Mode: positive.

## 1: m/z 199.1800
strong (>30%): 74.0965 [C4H12N+] 100.0756 [C5H10NO+]
medium (5-30%): 199.1786 [C11H23N2O+ (precursor)] 57.9256
Result: Ion C11H23N2O+, likely [M+H]+ of C11H22N2O; structure open. tR 19.4 min. Energy setting: 50.
Structure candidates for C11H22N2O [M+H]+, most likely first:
3-cyclohexyl-1,1-diethylurea, CCN(CC)C(=O)NC1CCCCC1 (0.34)
not listed (0.66)

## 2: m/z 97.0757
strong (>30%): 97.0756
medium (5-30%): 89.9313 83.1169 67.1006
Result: Ion formula C5H9N2+; adduct and structure open. A better scan would help confirm this. tR 19.4 min. Energy setting: 50.

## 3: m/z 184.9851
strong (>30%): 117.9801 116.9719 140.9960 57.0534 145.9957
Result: Likely inorganic or metal-containing ion. A better scan would help confirm this. tR 19.5 min. Energy setting: 50.

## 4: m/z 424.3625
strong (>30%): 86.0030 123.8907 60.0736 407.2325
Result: Ion formula probably C22H50NO6+. A better scan would help confirm this. Some main peaks are unassigned, so the spectrum may be mixed. tR 19.5 min. Energy setting: 50.

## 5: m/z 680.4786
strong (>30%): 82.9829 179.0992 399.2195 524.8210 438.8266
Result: Ion formula probably C42H67NO4P+. Another ion of the same compound would help confirm this. Some main peaks are unassigned, so the spectrum may be mixed. tR 19.5 min. Energy setting: 50.

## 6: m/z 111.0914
strong (>30%): 111.0915 [C6H11N2+ (precursor)]
medium (5-30%): 70.0649 [C4H8N+]
weak (<5%): 41.0198
Result: Ion formula C6H11N2+; adduct and structure open. A better scan would help confirm this. tR 19.5 min. Energy setting: 50.

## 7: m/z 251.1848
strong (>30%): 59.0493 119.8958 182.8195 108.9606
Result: Ion formula probably C12H27O5+. Some main peaks are unassigned, so the spectrum may be mixed. tR 19.5 min. Energy setting: 50.

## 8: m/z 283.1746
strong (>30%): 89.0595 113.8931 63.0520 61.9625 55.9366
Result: Ion formula probably C12H27O7+. Some main peaks are unassigned, so the spectrum may be mixed. tR 19.5 min. Energy setting: 50.

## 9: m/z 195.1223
strong (>30%): 45.0335 [C2H5O+]
medium (5-30%): 89.0594 [C4H9O2+] 182.8064 160.7992
Result: Ion C8H19O5+, likely [M+H]+ of C8H18O5; structure open. tR 19.5 min. Energy setting: 50.

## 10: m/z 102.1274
strong (>30%): 102.1276 [C6H16N+ (precursor)]
medium (5-30%): 74.0965 [C4H12N+] 58.0650 [C3H8N+]
weak (<5%): 90.9318
Result: Ion C6H16N+, likely [M+H]+ of C6H15N; structure open. tR 19.5 min. Energy setting: 50.
Structure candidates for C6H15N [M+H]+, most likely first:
Triethylamine, CCN(CC)CC (0.30)
hexylamine, CCCCCCN (0.11)
not listed (0.59)

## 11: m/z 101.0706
strong (>30%): 59.0603 [C2H7N2+]
medium (5-30%): 101.0707 [C4H9N2O+ (precursor)] 46.0739 68.0658
Result: Ion formula probably C4H9N2O+. tR 19.5 min. Energy setting: 50.

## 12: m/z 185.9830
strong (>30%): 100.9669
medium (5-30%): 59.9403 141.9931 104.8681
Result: Likely inorganic or metal-containing ion. tR 19.5 min. Energy setting: 50.

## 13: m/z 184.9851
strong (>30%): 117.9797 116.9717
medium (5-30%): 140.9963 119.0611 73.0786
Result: Likely inorganic or metal-containing ion. A better scan would help confirm this. tR 19.5 min. Energy setting: 50.

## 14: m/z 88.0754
strong (>30%): 88.0756 [C4H10NO+ (precursor)] 70.0652 [C4H8N+]
medium (5-30%): 43.0177 [C2H3O+] 63.0196 56.0161 63.0239
Result: Ion C4H10NO+, likely [M+H]+ of C4H9NO; structure open. tR 19.5 min. Energy setting: 50.
Structure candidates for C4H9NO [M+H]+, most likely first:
2-(1-Aziridinyl)ethanol, OCCN1CC1 (0.25)
(1-methylaziridin-2-yl)methanol, CN1CC1CO (0.04)
not listed (0.71)

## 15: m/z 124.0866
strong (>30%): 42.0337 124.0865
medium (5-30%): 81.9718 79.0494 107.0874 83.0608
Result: Ranked ion formulas (unconfirmed): C6H10N3+, score 0.24. tR 19.5 min. Energy setting: 50.

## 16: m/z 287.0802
strong (>30%): 180.0810 177.0664 [C7H14O3P+] 97.0049 [CH6O3P+] 99.0810 [C6H11O+] 116.1387
Result: Ion formula C9H21O6P2+; adduct and structure open. A better scan would help confirm this. tR 19.5 min. Energy setting: 50.

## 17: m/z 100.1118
strong (>30%): 100.1124 [C6H14N+ (precursor)]
medium (5-30%): 83.0859 [C6H11+] 60.0720
Result: Ion formula C6H14N+; adduct and structure open. A better scan would help confirm this. tR 19.5 min. Energy setting: 50.

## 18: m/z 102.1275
strong (>30%): 102.1275 [C6H16N+ (precursor)]
medium (5-30%): 74.0966 [C4H12N+] 58.0653 [C3H8N+]
weak (<5%): 95.0731 47.9515 47.9320
Result: Ion C6H16N+, likely [M+H]+ of C6H15N; structure open. tR 19.6 min. Energy setting: 50.
Structure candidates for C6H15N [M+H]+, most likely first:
Triethylamine, CCN(CC)CC (0.30)
hexylamine, CCCCCCN (0.12)
not listed (0.58)

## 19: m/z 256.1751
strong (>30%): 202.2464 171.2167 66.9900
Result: Ion formula C10H26NO6+; adduct and structure open. Another ion of the same compound would help confirm this. Some main peaks are unassigned, so the spectrum may be mixed. tR 19.6 min. Energy setting: 50.

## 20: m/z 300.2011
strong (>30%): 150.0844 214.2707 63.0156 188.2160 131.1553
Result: Ion formula C12H30NO7+; adduct and structure open. A better scan would help confirm this. Some main peaks are unassigned, so the spectrum may be mixed. tR 19.6 min. Energy setting: 50.

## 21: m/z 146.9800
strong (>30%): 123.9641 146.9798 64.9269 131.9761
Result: Likely inorganic or metal-containing ion. A better scan would help confirm this. tR 19.6 min. Energy setting: 50.

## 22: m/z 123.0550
strong (>30%): 123.0551 [C6H7N2O+ (precursor)]
medium (5-30%): 80.0494 [C5H6N+] 76.0944
Result: Ion C6H7N2O+, likely [M+H]+ of C6H6N2O; structure open. A better scan would help confirm this. tR 19.6 min. Energy setting: 50.
Structure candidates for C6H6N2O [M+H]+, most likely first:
Nicotinamide, NC(=O)c1cccnc1 (0.39)
Isonicotinamide, NC(=O)c1ccncc1 (0.08)
4H-pyrrolo[1,2-e][1,2,5]oxadiazine, C1=NOc2cccn2C1 (0.08)
not listed (0.45)

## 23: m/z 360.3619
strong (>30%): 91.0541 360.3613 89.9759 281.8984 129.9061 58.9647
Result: Ion formula C25H46N+; adduct and structure open. A better scan would help confirm this. tR 19.6 min. Energy setting: 50.

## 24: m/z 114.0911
strong (>30%): 44.0495 [C2H6N+] 114.0914 [C6H12NO+ (precursor)] 72.0807 [C4H10N+]
medium (5-30%): 107.9313 68.0496 [C4H6N+]
Result: Ion C6H12NO+, likely [M+H]+ of C6H11NO; structure open. The spectrum may be mixed. tR 19.6 min. Energy setting: 50.
Structure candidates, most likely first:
1-(2,3-dimethylaziridin-1-yl)ethanone, CC(=O)N1C(C)C1C as [M+H]+ (0.09)
1-(2,2-dimethylaziridin-1-yl)ethanone, CC(=O)N1CC1(C)C as [M+H]+ (0.07)
Norleucine, CCCCC(N)C(=O)O as [M+H-H2O]+ (0.04)
not listed (0.80)

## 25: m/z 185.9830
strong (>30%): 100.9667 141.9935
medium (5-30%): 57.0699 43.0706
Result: Likely inorganic or metal-containing ion. A better scan would help confirm this. tR 19.6 min. Energy setting: 50.

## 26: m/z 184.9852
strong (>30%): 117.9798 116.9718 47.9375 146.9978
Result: Likely inorganic or metal-containing ion. tR 19.6 min. Energy setting: 50.

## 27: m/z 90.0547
strong (>30%): 44.0494 [C2H6N+]
medium (5-30%): 72.0809 41.9288 71.0283 90.0546 [C3H8NO2+ (precursor)]
Result: Ion C3H8NO2+, likely [M+H]+ of C3H7NO2; structure open. tR 19.6 min. Energy setting: 50.
Structure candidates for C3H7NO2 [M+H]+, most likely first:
Sarcosine, CNCC(=O)O (0.26)
not listed (0.74)

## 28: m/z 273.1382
strong (>30%): 180.0809 [C13H10N+] 167.0730 [C12H9N+•] 94.8855 129.1559
Result: Ion formula probably C19H17N2+. tR 19.6 min. Energy setting: 50.
Structure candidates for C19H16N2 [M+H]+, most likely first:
N,N'-diphenylbenzenecarboximidamide, c1ccc(N=C(Nc2ccccc2)c2ccccc2)cc1 (0.09)
N-(benzhydrylideneamino)aniline, c1ccc(NN=C(c2ccccc2)c2ccccc2)cc1 (0.03)
not listed (0.88)

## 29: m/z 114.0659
strong (>30%): 44.0494 [C2H6N+] 114.0662 [C4H8N3O+ (precursor)] 72.0807
medium (5-30%): 58.9506
Result: Ion formula probably C4H8N3O+. tR 19.6 min. Energy setting: 50.
Structure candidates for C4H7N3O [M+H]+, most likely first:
Creatinine, CN1CC(=O)NC1=N (0.26)
not listed (0.74)

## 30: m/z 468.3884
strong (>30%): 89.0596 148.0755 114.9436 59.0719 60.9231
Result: Ion formula probably C24H54NO7+. A better scan would help confirm this. tR 19.6 min. Energy setting: 50.

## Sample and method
MS platform: Thermo Orbitrap Exploris 240
Run type: blank
Dataset: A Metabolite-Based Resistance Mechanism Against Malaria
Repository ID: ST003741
